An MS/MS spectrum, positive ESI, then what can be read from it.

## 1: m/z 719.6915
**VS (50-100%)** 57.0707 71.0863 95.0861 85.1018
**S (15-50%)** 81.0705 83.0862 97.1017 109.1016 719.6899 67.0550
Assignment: Best ion formula, uncertain: C47H91O4+. Estimated probability 0.71. RT 27.2 min.
Fragment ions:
719.6899 C47H91O4+ precursor
109.1016 C8H13+
97.1017 C7H13+
95.0861 C7H11+
85.1018 C6H13+
83.0862 C6H11+
81.0705 C6H9+
71.0863 C5H11+
67.0550 C5H7+
57.0707 C4H9+

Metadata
Study organism: Bathymodiolus antarcticus|1684310
Mass spectrometer: Q Exactive
Preparation in this study: Gill filament tissue extracts analysed by UPLC-MS/MS on a Q Exactive.
Material: gill filament
Title: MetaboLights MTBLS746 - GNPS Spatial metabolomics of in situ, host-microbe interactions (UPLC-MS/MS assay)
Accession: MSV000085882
